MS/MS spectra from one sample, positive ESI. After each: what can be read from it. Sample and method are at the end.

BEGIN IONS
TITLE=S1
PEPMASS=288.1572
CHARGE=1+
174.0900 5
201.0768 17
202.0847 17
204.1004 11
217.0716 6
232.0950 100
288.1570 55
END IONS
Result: Neutral losses: C4H8 to 232.0950. No confident formula. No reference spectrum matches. Retention 4.1 min.

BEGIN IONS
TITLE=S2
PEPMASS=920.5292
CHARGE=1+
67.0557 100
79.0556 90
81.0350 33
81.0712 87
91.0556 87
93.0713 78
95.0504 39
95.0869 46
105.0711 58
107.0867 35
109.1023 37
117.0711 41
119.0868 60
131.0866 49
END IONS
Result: Low-mass fragments fit 131.0866 C10H11+, 119.0868 C9H11+, 117.0711 C9H9+, 109.1023 C8H13+, 107.0867 C8H11+, 105.0711 C8H9+, 95.0504 C6H7O+. No confident formula. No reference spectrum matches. Retention 4.1 min.

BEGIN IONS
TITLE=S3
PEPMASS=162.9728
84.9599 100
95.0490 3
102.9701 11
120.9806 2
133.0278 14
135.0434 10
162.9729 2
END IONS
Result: Probably not a sample metabolite as such: calcium adduct ion, CaC3H7O3S+. Retention 4.2 min.

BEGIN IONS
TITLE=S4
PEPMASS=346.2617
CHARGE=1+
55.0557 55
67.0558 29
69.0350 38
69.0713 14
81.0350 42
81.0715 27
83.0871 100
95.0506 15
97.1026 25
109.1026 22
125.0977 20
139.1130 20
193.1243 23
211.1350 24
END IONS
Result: Low-mass fragments fit 139.1130 C9H15O+. No confident formula. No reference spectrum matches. Retention 4.1 min.

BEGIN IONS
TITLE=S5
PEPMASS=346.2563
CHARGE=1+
55.0548 27 C4H7+
67.0547 75 C5H7+
69.0340 21 C4H5O+
79.0545 26 C6H7+
81.0701 30 C6H9+
83.0492 31 C5H7O+
83.0857 49 C6H11+
93.0699 27 C7H9+
95.0490 19 C6H7O+
109.1009 96 C8H13+
139.1109 100
155.1060 21 C9H15O2+
173.1162 63
223.1317 19
END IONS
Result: C18H36NO5+; most likely C18H32O5 as [M+NH4]+. No structure assigned. Retention 4.2 min.

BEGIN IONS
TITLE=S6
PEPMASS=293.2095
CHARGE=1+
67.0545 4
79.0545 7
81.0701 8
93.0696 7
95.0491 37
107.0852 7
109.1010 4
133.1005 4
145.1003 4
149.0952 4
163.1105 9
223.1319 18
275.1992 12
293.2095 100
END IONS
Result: Neutral losses: H2O to 275.1992. Low-mass fragments fit 109.1010 C8H13+, 107.0852 C8H11+, 93.0696 C7H9+, 81.0701 C6H9+, 79.0545 C6H7+, 67.0545 C5H7+. No confident formula. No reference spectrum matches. Retention 4.2 min.

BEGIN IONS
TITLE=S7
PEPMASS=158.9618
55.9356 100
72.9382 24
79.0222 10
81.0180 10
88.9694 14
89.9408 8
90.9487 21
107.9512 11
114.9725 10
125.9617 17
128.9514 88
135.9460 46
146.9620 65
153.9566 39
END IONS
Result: Likely inorganic or metal-containing ion. Retention 4.1 min.

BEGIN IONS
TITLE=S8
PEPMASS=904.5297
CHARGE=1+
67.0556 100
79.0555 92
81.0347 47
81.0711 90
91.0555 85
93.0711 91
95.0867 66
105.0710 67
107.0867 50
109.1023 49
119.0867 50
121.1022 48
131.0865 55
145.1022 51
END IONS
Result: Low-mass fragments fit 145.1022 C11H13+, 131.0865 C10H11+, 121.1022 C9H13+, 119.0867 C9H11+, 109.1023 C8H13+, 107.0867 C8H11+, 105.0710 C8H9+, 95.0867 C7H11+. No confident formula. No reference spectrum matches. Retention 4.1 min.

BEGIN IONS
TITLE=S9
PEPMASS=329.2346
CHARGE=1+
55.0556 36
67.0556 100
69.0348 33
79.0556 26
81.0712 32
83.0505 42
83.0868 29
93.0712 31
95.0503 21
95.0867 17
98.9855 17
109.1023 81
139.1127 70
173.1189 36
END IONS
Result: Low-mass fragments fit 139.1127 C9H15O+, 109.1023 C8H13+, 95.0867 C7H11+, 95.0503 C6H7O+. No confident formula. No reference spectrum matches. Retention 4.1 min.

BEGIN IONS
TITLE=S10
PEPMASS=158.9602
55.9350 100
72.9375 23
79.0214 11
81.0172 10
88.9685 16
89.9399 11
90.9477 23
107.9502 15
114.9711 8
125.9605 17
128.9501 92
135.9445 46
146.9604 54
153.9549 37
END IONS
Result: Likely inorganic or metal-containing ion. Retention 4.2 min.

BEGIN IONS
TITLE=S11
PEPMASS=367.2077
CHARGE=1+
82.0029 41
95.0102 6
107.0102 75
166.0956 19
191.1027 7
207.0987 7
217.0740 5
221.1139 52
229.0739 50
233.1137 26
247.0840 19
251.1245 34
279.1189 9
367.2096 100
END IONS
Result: Tentative composition C18H32NaO6+. This ion alone may not settle the call. Retention 4.1 min.

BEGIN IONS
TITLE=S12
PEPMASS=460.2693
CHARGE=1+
71.0499 2
95.0498 3
107.0858 8 C8H11+
113.0601 22 C6H9O2+
119.0858 44 C9H11+
131.0704 5 C6H11O3+
133.0650 100 C9H9O+
135.0803 12 C9H11O+
263.1277 9 C15H19O4+
281.1388 42 C15H21O5+
381.4162 5
381.4563 3
415.2104 8 C24H31O6+
END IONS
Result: Tentative composition C26H38NO6+. Retention 4.1 min.

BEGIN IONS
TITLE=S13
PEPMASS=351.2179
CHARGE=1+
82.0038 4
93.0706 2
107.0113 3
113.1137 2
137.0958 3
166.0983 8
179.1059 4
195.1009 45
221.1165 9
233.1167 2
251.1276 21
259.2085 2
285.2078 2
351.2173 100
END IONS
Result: Ranked ion formulas (unconfirmed): C20H31O5+, score 0.54. The first would be C20H30O5 as [M+H]+. Assuming C20H31O5+: fragments: 285.2078 C16H29O4+, 251.1276 C14H19O4+, 233.1167 C14H17O3+, 221.1165 C13H17O3+, 195.1009 C11H15O3+, 137.0958 C9H13O+, 93.0706 C7H9+. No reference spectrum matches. Retention 4.1 min.

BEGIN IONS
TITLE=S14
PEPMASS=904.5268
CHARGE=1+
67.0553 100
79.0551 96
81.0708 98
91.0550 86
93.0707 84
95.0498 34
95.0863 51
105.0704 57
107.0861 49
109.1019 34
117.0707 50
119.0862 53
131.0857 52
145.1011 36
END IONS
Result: Low-mass fragments fit 145.1011 C11H13+, 131.0857 C10H11+, 119.0862 C9H11+, 117.0707 C9H9+, 109.1019 C8H13+, 107.0861 C8H11+, 105.0704 C8H9+, 95.0863 C7H11+, 95.0498 C6H7O+, 93.0707 C7H9+, 91.0550 C7H7+, 81.0708 C6H9+, 79.0551 C6H7+, 67.0553 C5H7+. Commonly read as 91.0550 (benzyl or tropylium), though other structures fit. No confident formula. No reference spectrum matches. Retention 4.1 min.

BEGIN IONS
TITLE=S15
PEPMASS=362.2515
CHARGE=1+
55.0548 100 C4H7+
67.0546 19 C5H7+
69.0702 33 C5H9+
79.0546 28 C6H7+
81.0338 30 C5H5O+
81.0700 37 C6H9+
83.0859 51 C6H11+
85.0284 24 C4H5O2+
93.0698 17 C7H9+
95.0490 20 C6H7O+
97.1011 49 C7H13+
193.1216 42 C12H17O2+
211.1316 50
362.2516 25 precursor
END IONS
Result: Tentative composition C18H36NO6+. Retention 4.2 min.

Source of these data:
Source: Plumeria rubra
Instrument: Q Exactive
Sample: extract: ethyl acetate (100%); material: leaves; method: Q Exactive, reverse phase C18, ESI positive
Data set: sdiv ecometabolomics toydataset
Keywords: ecometabolomics
